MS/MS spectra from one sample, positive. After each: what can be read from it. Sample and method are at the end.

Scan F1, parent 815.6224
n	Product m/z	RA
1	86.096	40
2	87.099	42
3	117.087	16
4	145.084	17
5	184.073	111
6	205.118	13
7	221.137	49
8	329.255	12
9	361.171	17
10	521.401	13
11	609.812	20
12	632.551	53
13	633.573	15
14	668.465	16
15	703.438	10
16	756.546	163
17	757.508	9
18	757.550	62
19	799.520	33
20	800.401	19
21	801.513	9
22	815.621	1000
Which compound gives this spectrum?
Ion formula probably C43H89N2NaO8P+. This ion alone may not settle the call. tR 8.1 min.

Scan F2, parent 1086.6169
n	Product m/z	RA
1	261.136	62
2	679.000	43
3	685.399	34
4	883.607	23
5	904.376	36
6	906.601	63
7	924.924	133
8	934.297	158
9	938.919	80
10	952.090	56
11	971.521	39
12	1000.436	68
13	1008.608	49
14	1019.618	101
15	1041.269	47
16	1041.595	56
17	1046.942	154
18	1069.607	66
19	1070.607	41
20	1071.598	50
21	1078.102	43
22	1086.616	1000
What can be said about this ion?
Ion formula probably C51H88N7O18+. This scan alone may not settle the call. tR 8.1 min.

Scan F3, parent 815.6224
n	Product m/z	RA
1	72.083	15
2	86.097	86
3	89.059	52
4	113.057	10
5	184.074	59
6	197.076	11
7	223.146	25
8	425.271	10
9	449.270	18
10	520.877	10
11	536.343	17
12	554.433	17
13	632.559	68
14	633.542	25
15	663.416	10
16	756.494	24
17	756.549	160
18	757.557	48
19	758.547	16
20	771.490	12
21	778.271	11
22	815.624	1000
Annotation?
Ion formula probably C43H89N2NaO8P+. This ion alone may not settle the call. tR 8.2 min.
Assigned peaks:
- 815.624 = C43H89N2NaO8P+ (precursor)
- 756.549 = C40H80NNaO8P+ (loss of C3H9N)
- 554.433 = C30H62NNaO4P+
- 113.057 = C4H10NaO2+
- 86.097 = C5H12N+

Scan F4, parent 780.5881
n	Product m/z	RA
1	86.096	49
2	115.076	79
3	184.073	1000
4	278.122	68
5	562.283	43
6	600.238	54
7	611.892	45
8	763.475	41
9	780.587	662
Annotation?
Ion formula probably C45H83NO7P+. Likely class: Glycerophospholipids. tR 8.1 min.
Assigned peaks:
- 780.587 = C45H83NO7P+ (precursor)
- 184.073 = C5H15NO4P+
- 86.096 = C5H12N+

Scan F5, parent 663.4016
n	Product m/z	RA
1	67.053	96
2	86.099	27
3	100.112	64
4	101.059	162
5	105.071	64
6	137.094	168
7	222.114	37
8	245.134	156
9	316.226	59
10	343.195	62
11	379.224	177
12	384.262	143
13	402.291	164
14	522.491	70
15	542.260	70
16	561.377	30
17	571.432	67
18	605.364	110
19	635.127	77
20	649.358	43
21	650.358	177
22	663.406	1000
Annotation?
Low-mass fragments fit 105.071 C8H9+, 100.112 C6H14N+. Formula: undetermined. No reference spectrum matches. tR 8.1 min.

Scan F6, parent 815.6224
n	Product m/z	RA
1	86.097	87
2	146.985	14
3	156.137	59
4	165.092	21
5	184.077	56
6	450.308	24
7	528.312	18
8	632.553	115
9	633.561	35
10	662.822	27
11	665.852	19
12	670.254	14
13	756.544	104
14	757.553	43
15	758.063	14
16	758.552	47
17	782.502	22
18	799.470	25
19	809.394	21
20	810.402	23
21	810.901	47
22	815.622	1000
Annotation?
Ion formula probably C43H89N2NaO8P+. This ion alone may not settle the call. tR 8.1 min.

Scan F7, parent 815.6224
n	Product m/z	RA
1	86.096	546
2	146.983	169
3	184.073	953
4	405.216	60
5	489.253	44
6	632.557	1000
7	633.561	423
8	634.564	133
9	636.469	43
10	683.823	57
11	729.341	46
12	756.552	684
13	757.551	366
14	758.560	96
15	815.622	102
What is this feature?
Ion formula probably C43H89N2NaO8P+. This ion alone may not settle the call. tR 8.1 min.
Assigned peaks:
- 815.622 = C43H89N2NaO8P+ (precursor)
- 756.552 = C40H80NNaO8P+ (loss of C3H9N)
- 146.983 = C2H5NaO4P+
- 86.096 = C5H12N+

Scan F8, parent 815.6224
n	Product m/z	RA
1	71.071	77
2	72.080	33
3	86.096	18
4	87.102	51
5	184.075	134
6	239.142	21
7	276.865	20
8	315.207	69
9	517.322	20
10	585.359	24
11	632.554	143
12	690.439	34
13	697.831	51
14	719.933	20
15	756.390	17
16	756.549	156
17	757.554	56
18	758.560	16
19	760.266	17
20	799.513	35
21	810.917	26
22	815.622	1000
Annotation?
Ion formula probably C43H89N2NaO8P+. This ion alone may not settle the call. tR 8.1 min.
Assigned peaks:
- 815.622 = C43H89N2NaO8P+ (precursor)
- 756.549 = C40H80NNaO8P+ (loss of C3H9N)
- 184.075 = C12H10NO+
- 86.096 = C5H12N+

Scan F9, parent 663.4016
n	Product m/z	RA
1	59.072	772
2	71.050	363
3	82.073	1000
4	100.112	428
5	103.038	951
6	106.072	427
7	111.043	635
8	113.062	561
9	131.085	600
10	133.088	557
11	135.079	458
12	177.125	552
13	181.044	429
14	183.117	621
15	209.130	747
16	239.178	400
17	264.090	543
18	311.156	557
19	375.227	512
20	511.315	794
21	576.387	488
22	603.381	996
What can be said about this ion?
Neutral losses: C2H4O2 to 603.381. Low-mass fragments fit 131.085 C10H11+, 103.038 C4H7O3+, 100.112 C6H14N+, 71.050 C4H7O+. Formula: undetermined. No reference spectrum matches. tR 8.1 min.

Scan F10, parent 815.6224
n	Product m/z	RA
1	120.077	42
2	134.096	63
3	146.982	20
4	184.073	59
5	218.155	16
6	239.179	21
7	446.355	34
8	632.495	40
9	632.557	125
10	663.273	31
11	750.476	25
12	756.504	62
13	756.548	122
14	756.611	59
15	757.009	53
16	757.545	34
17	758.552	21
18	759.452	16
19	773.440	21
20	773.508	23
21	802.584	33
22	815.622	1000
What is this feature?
Neutral losses: C3H9N to 756.548. Low-mass fragments fit 134.096 C9H12N+. Formula: undetermined. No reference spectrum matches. tR 8.1 min.

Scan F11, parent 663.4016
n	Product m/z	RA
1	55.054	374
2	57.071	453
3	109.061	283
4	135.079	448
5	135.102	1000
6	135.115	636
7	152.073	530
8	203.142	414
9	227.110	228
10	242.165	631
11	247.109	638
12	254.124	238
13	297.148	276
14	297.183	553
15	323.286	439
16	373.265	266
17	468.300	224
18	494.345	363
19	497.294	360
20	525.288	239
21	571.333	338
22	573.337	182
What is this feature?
Low-mass fragments fit 135.102 C6H15O3+, 57.071 C4H9+, 55.054 C4H7+. Formula: undetermined. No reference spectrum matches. tR 8.1 min.

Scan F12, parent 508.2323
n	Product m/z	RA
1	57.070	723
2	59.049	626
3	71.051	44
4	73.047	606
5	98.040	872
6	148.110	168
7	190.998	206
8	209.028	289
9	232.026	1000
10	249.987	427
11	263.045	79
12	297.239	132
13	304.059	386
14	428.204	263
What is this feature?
Low-mass fragments fit 59.049 C3H7O+, 57.070 C4H9+. Formula: undetermined. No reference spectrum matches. tR 8.1 min.

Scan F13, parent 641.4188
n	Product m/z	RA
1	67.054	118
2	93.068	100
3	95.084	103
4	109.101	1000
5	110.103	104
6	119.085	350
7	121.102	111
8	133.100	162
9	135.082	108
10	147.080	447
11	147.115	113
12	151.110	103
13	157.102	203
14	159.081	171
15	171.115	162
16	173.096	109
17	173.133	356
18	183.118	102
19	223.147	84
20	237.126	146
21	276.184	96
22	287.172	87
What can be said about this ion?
Low-mass fragments fit 173.133 C13H17+, 157.102 C12H13+, 119.085 C9H11+, 109.101 C8H13+, 67.054 C5H7+. Formula: undetermined. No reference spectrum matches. tR 8.1 min.

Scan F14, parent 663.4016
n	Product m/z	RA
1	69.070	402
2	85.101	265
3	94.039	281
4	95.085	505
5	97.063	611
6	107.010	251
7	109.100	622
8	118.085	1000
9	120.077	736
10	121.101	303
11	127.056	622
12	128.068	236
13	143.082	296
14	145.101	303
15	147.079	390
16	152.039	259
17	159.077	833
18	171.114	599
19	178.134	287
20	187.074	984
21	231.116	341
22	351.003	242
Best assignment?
Low-mass fragments fit 145.101 C11H13+, 121.101 C9H13+, 95.085 C7H11+, 85.101 C6H13+, 69.070 C5H9+. Formula: undetermined. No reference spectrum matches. tR 8.1 min.

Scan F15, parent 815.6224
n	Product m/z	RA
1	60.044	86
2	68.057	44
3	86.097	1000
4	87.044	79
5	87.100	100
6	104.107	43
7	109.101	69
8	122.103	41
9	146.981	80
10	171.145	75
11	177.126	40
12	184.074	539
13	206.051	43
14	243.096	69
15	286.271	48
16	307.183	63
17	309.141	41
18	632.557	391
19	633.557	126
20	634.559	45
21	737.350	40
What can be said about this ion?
Low-mass fragments fit 109.101 C8H13+, 87.044 C4H7O2+, 86.097 C5H12N+, 60.044 C2H6NO+. Formula: undetermined. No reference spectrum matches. tR 8.0 min.

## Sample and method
Organism: Tunicata
Instrument: 6545 Q-TOF LC/MS
Study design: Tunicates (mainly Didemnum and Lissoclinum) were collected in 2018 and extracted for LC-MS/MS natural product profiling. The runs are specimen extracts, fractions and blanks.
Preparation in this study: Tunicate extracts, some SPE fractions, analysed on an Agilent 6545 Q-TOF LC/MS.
Method: Agilent 6545 Q-TOF LC/MS
Material: tunicate
Data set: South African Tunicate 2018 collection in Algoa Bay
